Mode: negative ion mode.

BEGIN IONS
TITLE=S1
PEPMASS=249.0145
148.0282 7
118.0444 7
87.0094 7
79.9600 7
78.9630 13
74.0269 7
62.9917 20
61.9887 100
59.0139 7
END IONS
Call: Fragments with one fitting formula: 87.0094 C3H3O3-, 59.0139 C2H3O2-. The spectrum may be mixed. RT = 360 s

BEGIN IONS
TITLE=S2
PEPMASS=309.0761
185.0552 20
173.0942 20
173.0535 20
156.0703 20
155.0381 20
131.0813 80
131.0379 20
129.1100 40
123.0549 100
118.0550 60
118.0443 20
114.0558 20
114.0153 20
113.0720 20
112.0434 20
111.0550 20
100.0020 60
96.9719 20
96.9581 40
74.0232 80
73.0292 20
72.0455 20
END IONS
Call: Fragments with one fitting formula: 131.0813 C5H11N2O2-, 114.0558 C5H8NO2-, 113.0720 C5H9N2O-, 73.0292 C3H5O2-, 72.0455 C3H6NO-. RT = 356 s

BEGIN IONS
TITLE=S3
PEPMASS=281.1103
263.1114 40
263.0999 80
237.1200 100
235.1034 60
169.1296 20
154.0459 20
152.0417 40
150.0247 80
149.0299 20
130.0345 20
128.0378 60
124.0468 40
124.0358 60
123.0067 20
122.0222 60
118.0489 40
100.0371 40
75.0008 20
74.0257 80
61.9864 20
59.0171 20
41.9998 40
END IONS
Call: Mass differences fit H2O to 263.0999, CO2 to 237.1200, CH2O2 to 235.1034. Fragments with one fitting formula: 74.0257 C2H4NO2-. RT = 362 s

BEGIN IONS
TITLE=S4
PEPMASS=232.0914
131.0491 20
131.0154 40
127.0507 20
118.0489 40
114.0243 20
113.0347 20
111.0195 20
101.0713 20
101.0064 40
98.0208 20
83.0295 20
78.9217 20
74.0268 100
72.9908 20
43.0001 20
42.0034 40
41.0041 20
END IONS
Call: Fragments with one fitting formula: 113.0347 C4H5N2O2-, 101.0713 C4H9N2O-. RT = 356 s

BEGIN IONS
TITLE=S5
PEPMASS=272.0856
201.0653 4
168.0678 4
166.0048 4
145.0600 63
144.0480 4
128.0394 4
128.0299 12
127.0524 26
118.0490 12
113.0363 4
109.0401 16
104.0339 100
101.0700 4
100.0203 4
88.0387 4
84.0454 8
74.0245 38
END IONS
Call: Fragments with one fitting formula: 84.0454 C4H6NO-, 74.0245 C2H4NO2-. RT = 366 s

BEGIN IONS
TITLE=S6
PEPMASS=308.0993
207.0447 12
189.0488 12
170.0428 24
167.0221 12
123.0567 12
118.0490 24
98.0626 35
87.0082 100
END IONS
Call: C11H18NO9-; most likely C11H19NO9 as [M-H]-. No structure assigned. A better scan would help confirm this. RT = 359 s.
Peak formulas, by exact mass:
- 87.0082 C3H3O3-
Possible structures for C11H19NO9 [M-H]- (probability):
- N-acetylneuraminate, CC(=O)NC1C(O)CC(O)(C(=O)O)OC1C(O)C(O)CO 30%
- Aceneuramic acid, CC(=O)NC(C(O)CC(=O)C(=O)O)C(O)C(O)C(O)CO 13%
- 3-acetyl-5-amino-4,6,7,8,9-pentahydroxy-2-oxononanoic acid, CC(=O)C(C(=O)C(=O)O)C(O)C(N)C(O)C(O)C(O)CO 8%
- NC(CCC(=O)O)C(=O)OC(C=O)C(O)C(O)C(O)CO 5%
- something else 44%

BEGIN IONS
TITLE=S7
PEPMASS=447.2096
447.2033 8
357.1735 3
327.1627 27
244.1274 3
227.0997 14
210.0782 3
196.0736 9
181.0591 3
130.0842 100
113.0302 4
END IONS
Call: C18H31N4O9-; most likely C18H32N4O9 as [M-H]-. No structure assigned. RT = 356 s

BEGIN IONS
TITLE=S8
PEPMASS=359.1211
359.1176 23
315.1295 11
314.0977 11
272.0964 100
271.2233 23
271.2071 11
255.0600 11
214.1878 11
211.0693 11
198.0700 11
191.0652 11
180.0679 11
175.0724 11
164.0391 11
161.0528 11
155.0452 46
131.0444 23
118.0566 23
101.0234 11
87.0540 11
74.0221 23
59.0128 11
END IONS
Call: Mass differences fit CO2 to 315.1295, CH3NO to 314.0977. Fragments with one fitting formula: 59.0128 C2H3O2-. RT = 365 s

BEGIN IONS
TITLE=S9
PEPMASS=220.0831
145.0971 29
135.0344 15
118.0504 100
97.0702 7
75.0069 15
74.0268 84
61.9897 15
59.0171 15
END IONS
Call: Best ion formula, uncertain: C8H14NO6-. Much of the strong signal is not assigned to this ion. RT = 356 s

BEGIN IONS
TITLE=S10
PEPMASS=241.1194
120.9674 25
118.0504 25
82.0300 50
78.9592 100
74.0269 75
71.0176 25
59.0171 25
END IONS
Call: Fragments with one fitting formula: 118.0504 C4H8NO3-, 82.0300 C4H4NO-. RT = 357 s

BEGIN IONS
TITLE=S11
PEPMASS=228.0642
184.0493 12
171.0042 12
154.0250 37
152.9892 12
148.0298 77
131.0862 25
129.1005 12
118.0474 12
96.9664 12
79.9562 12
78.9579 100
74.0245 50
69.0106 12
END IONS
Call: Candidate ion formulas, none certain: C6H15NO6P- (50% of fragment height). Fragments with one fitting formula: 74.0245 C2H4NO2-, 69.0106 C2HN2O-. RT = 358 s

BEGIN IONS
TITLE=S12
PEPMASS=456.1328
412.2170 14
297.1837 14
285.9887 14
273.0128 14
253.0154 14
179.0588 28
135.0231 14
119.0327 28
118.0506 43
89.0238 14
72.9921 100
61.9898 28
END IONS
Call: Fragments with one fitting formula: 118.0506 C4H8NO3-, 89.0238 C3H5O3-, 72.9921 C2HO3-. RT = 359 s

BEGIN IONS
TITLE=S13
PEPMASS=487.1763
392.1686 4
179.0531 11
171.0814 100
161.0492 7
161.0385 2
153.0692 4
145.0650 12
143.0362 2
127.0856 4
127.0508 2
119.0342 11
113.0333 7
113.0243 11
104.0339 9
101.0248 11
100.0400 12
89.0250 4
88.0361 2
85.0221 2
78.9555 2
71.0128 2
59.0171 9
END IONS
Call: Fragments with one fitting formula: 113.0243 C5H5O3-, 101.0248 C4H5O3-. RT = 366 s

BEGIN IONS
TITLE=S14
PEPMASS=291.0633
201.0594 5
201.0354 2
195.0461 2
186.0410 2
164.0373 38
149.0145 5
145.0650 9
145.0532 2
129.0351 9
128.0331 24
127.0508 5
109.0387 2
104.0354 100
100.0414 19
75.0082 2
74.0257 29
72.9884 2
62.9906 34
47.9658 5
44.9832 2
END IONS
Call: Fragments with one fitting formula: 104.0354 C3H6NO3-, 100.0414 C4H6NO2-, 74.0257 C2H4NO2-. RT = 366 s

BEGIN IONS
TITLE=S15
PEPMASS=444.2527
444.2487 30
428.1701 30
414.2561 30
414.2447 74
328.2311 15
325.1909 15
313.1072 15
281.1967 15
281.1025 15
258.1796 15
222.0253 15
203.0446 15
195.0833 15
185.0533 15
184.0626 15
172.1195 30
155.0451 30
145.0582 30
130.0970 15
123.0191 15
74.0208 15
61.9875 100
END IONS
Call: Mass differences fit CH2O to 414.2447. Fragments with one fitting formula: 172.1195 C6H14N5O-. The spectrum may be mixed. RT = 363 s

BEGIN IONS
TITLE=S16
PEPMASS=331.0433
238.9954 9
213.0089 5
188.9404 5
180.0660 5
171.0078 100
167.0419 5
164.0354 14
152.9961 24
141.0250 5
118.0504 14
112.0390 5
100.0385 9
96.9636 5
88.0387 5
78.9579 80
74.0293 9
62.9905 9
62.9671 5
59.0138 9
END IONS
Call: C9H16O11P-; most likely C9H17O11P as [M-H]-. No structure assigned. A better scan would help confirm this. RT = 362 s.
Peak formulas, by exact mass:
- 59.0138 C2H3O2-
- 78.9579 O3P-
- 152.9961 C3H6O5P-
- 171.0078 C3H8O6P-
- 238.9954 C6H8O8P- (loss of C3H8O3)

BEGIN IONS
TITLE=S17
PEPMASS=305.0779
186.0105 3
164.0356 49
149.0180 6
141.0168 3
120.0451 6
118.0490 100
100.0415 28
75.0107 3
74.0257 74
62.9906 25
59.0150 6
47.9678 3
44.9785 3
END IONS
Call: Fragments with one fitting formula: 100.0415 C4H6NO2-, 74.0257 C2H4NO2-, 59.0150 C2H3O2-. RT = 364 s

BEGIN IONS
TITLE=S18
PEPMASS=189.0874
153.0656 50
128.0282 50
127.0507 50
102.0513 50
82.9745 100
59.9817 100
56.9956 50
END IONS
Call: Best ion formula, uncertain: C7H13N2O4-. A better scan would help confirm this. Much of the strong signal is not assigned to this ion. RT = 362 s

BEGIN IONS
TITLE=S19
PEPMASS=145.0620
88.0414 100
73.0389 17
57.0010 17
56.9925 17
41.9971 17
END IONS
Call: Tentatively Glycyl-Alanine, CC(NC(=O)CN)C(=O)O or a related isomer (C5H10N2O3, [M-H]-). RT = 358 s.
Peak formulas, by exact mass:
- 88.0414 C3H6NO2- (loss of C2H3NO)
Possible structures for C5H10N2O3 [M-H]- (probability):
- Glycyl-Alanine, CC(NC(=O)CN)C(=O)O 56%
- glycylsarcosine, CN(CC(=O)O)C(=O)CN 3%
- something else 41%

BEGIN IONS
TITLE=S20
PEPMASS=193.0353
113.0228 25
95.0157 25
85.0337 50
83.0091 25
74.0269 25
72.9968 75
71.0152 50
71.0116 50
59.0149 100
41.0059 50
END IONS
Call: C6H9O7-; most likely C6H10O7 as [M-H]-. No structure assigned. Much of the strong signal is not assigned to this ion. RT = 357 s

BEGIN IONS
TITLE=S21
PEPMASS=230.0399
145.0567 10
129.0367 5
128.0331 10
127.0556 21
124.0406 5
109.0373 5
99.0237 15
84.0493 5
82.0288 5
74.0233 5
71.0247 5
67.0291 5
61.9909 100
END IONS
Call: Fragments with one fitting formula: 127.0556 C10H7-, 71.0247 C2H3N2O-, 67.0291 C3H3N2-. RT = 365 s

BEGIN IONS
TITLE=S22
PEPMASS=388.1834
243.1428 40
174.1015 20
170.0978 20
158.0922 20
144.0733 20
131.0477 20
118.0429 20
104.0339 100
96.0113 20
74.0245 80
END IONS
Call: Fragments with one fitting formula: 170.0978 C12H12N-, 74.0245 C2H4NO2-. RT = 367 s

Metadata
Organism or sample type: Homo sapiens
Acquired on: ABI Sciex 6600 TripleTOF
Genotype: wild type
Material: Cultured cells
Strain: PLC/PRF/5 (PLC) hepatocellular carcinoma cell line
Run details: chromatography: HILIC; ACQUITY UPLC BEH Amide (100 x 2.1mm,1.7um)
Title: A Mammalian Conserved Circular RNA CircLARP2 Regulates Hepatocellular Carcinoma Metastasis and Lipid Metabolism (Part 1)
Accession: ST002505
